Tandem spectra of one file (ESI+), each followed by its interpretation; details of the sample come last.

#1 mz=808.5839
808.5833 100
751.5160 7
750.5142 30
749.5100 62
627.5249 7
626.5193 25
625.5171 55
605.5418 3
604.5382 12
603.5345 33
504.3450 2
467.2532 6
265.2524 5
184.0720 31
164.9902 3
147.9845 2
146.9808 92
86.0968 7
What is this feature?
Losses from the precursor: C3H9N to 749.5100. Likely formula C44H84NO8P ([M+Na]+, ion C44H84NNaO8P+). Estimated probability 0.71. tR 9.5 min.

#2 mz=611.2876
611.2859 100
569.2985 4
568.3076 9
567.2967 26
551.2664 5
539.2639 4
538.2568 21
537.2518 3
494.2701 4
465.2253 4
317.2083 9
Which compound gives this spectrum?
Losses from the precursor: CO2 to 567.2967, C2H4O2 to 551.2664, C6H10O4 to 465.2253. Likely formula C35H38N4O6 ([M+H]+, ion C35H39N4O6+). Class: Tetrapyrroles and derivatives. Estimated probability 0.90. tR 7.3 min.
Structure candidates for C35H38N4O6 [M+H]+, most likely first: CCC1c2cc3[nH]c4c(c3C)C(=O)C(C(=O)O)c4c3nc(cc4[nH]c(cc(n2)C1C)c(C(C)=O)c4C)C(C)C3CCC(=O)OC (0.13) | C=Cc1c(C)c2cc3nc(c(CC(=O)O)c4[nH]c(c(C)c5nc(cc1[nH]2)C(C)=C5CC)c(C)c4C(=O)O)C(CCC(=O)O)C3C (0.07) | C=Cc1c(C)c2cc3nc(c(CC(=O)OC)c4nc(cc5[nH]c(cc1[nH]2)c(C)c5CC)C(C)=C4C(=O)O)C(CCC(=O)O)C3C (0.05) | C=CC1=C(C)c2cc3nc(c(CC(=O)O)c4[nH]c(cc5[nH]c(cc1n2)c(C)c5CC)c(C)c4C(=O)O)C(CCC(=O)O)C3CC (0.04) | CCC1=C(C)C2=NC1=CC1=NC(=C(CC(=O)O)C3=NC(=CC4=NC(=C2)C(CC)=C4C)C(C)C3CCC(=O)OC)C(C(=O)O)=C1C (in silico) (0.03) | something else (0.68)

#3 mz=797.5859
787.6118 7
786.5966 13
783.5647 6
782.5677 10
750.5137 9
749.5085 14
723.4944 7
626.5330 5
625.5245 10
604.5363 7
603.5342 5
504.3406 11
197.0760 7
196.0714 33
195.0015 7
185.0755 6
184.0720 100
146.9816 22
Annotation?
Tentative composition C45H83NO8P+. tR 9.3 min.

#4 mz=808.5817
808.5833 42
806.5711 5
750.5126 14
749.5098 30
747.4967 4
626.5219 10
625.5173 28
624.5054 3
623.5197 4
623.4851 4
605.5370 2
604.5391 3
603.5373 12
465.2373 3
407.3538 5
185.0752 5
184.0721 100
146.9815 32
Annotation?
Losses from the precursor: C3H9N to 749.5098. Tentatively the lipid PC 38:5 (C46H82NO8P, [M+H]+). This scan alone may not settle the call. Estimated probability 0.55. tR 8.2 min.

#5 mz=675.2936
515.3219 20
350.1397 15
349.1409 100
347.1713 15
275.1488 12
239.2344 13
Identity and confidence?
Tentative composition C40H44NaO8+. Estimated probability 0.50. tR 6.9 min.

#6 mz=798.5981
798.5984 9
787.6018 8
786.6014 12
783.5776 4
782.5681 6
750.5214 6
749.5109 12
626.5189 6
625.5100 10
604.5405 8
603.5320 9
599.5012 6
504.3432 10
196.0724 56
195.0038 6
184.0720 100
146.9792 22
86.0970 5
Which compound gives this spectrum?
Likely formula C45H84NO8P ([M+H]+, ion C45H85NO8P+). Estimated probability 0.89. tR 9.4 min.

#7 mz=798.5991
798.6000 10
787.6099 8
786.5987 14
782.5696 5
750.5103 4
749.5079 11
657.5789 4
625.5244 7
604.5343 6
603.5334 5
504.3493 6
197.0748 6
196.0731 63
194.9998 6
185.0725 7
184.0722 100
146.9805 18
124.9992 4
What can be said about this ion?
Likely formula C45H84NO8P ([M+H]+, ion C45H85NO8P+). Estimated probability 0.89. tR 9.5 min.

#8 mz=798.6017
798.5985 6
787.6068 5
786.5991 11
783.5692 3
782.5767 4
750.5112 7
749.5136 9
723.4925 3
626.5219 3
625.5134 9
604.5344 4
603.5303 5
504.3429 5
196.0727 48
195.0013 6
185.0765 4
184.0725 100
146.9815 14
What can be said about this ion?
Likely formula C45H84NO8P ([M+H]+, ion C45H85NO8P+). Estimated probability 0.89. tR 9.4 min.

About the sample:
Source given for the study: food metagenome
MS platform: maXis
Preparation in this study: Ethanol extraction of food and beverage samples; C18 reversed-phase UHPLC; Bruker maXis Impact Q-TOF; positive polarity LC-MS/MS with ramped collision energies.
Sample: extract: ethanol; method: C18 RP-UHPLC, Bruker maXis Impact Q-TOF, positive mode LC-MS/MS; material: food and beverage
Title: Global Foodomics dataset 3500
MassIVE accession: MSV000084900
